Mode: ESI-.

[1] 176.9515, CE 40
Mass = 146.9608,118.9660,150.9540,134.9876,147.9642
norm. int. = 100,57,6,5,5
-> Reads as inorganic or metal-containing ion. The spectrum may be mixed. Retention time: 2.4 min.

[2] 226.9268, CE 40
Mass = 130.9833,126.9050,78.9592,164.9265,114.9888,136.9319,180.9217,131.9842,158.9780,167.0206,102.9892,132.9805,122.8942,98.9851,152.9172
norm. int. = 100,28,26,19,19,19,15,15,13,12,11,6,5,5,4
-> Reads as inorganic or metal-containing ion. The spectrum may be mixed. Retention time: 2.4 min.

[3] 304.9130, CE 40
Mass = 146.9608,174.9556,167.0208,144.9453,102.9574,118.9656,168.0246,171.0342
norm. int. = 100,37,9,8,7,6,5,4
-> Reads as inorganic or metal-containing ion. Retention time: 2.4 min.

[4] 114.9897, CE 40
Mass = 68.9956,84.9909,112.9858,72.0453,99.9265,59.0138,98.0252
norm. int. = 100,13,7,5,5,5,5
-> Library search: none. No confident formula. The spectrum may be mixed. Retention time: 2.4 min.

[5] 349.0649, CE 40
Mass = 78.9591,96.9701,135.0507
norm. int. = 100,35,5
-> Reads as inorganic or metal-containing ion. Retention time: 2.2 min.

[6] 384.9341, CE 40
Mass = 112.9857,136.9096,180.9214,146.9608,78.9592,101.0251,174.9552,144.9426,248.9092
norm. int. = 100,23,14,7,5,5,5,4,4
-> Reads as salt cluster ion (C6O6F9Na2-). Retention time: 2.3 min.

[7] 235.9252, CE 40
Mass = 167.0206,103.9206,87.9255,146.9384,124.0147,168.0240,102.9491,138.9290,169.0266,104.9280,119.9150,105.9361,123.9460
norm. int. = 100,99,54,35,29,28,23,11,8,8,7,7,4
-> Reads as inorganic or metal-containing ion. This scan alone may not settle the call. Retention time: 2.4 min.

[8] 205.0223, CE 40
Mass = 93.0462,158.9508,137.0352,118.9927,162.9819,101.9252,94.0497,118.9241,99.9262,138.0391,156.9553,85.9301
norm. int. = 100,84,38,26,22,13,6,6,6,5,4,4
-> The ion is C7H6N2NaO4-. Another ion of the same compound would help confirm this. Much of the strong signal is not assigned to this ion. Retention time: 2.3 min.

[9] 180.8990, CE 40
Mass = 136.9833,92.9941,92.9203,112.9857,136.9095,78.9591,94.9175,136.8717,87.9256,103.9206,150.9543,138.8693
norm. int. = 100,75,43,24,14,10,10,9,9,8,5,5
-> Reads as inorganic or metal-containing ion. The spectrum may be mixed. Retention time: 2.1 min.

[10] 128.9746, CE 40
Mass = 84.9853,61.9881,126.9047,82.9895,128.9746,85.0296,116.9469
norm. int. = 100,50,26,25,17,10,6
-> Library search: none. No confident formula. Losses from the precursor: CO2 to 84.9853. Retention time: 2.1 min.

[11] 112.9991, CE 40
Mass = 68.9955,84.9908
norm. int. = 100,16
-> Tentative composition C3HN2O3-. The call may need more than this one scan. Much of the strong signal is not assigned to this ion. The spectrum may be mixed. Retention time: 2.1 min.

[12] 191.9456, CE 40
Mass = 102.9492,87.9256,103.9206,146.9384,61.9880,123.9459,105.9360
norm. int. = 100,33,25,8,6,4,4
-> Reads as inorganic or metal-containing ion. The spectrum may be mixed. Retention time: 2.4 min.

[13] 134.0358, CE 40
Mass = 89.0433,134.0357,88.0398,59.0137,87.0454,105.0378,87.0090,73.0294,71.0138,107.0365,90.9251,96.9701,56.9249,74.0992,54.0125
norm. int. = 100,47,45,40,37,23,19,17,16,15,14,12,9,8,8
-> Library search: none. No confident formula. Retention time: 2.1 min.

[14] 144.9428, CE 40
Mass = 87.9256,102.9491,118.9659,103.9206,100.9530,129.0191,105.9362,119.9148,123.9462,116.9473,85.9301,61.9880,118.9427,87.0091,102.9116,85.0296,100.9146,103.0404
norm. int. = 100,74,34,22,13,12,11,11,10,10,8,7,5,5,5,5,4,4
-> Reads as inorganic or metal-containing ion. The spectrum may be mixed. Retention time: 2.1 min.

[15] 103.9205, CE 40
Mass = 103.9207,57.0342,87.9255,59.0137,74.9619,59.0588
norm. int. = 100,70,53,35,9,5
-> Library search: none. No confident formula. Retention time: 2.3 min.

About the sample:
Source: Caenorhabditis elegans
Treatment: heat shock
Method: negative mode
Fraction: 4.5-5 min
This injection: fractionation: fraction 4.5-5 min
Title: Heatshock response of C. elegans using IROA (II)
